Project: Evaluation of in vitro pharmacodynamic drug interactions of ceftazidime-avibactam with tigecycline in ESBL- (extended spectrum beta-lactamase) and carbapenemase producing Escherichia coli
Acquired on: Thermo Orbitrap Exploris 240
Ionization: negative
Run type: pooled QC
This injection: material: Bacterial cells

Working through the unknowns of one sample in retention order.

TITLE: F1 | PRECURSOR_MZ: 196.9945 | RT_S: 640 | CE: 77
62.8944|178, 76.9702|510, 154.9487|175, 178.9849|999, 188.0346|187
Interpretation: Tentative composition C5H9O4S2-. A better scan would help confirm this.
Structure candidates for C4H8O2S2 [M+HCOO]-, most likely first: 1,2-dithiane-4,5-diol, OC1CSSCC1O 20%; none of these 80%
Peak formulas, by exact mass: 178.9849 C5H7O3S2-; 154.9487 C2H3O4S2-; 76.9702 CHO2S-

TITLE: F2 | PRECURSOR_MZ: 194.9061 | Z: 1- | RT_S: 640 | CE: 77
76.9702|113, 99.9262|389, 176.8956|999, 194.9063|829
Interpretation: Likely inorganic or metal-containing ion.

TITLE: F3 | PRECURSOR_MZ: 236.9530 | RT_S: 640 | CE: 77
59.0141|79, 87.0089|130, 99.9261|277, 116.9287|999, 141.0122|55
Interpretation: Likely inorganic or metal-containing ion. A better scan would help confirm this.

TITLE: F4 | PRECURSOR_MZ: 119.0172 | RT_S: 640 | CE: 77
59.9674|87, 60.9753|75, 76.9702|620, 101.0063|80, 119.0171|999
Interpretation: Tentative composition C4H7O2S-. Class: Sulfonyls.
Peak formulas, by exact mass: 119.0171 precursor; 101.0063 C4H5OS-; 76.9702 CHO2S-; 60.9753 CHOS-

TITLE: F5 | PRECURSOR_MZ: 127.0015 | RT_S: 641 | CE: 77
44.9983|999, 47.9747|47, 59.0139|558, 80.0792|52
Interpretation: Reads as salt cluster ion (C3H4O4Na-). A better scan would help confirm this.

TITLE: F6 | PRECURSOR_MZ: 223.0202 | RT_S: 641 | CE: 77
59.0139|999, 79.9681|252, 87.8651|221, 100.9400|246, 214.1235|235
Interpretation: Reads as salt cluster ion (C6H9O6Na2-). A better scan would help confirm this.

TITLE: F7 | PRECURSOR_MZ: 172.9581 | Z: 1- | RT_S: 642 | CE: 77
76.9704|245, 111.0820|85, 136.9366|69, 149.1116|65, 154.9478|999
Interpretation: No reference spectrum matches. Ranked ion formulas (unconfirmed): C5H2ClN2OS- (43% of fragment height). Precursor loses H2O to 154.9478.

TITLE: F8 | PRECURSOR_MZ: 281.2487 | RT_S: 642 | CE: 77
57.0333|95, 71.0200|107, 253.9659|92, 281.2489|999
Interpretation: Tentative composition C18H33O2-.

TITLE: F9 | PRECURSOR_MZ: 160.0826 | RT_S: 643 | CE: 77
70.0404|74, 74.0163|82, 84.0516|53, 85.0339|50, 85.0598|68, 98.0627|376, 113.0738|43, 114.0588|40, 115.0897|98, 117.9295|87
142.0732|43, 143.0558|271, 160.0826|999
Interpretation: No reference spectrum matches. No formula scored well. Precursor loses NH3 to 143.0558, H2O to 142.0732.

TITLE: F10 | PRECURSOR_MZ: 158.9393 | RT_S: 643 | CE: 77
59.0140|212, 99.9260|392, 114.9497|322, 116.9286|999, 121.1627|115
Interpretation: Likely inorganic or metal-containing ion.

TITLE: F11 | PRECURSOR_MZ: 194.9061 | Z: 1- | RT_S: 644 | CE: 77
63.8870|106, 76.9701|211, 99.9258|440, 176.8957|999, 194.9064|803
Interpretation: Likely inorganic or metal-containing ion.

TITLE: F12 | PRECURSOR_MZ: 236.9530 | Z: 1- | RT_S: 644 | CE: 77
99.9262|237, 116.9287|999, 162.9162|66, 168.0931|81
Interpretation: Likely metal adduct ion.

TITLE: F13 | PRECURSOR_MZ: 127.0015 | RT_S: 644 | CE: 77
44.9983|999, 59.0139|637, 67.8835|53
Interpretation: Reads as salt cluster ion (C3H4O4Na-).

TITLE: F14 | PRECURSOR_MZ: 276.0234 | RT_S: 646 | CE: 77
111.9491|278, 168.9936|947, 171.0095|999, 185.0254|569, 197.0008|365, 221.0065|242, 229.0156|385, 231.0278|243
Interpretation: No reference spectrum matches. Ranked ion formulas (unconfirmed): C14H8ClFNO2- (50% of fragment height). Top candidate: [M-H]- of C14H9ClFNO2.

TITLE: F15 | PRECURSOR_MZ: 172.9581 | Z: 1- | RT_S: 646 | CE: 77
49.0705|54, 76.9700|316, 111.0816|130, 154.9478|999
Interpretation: Likely inorganic or metal-containing ion.
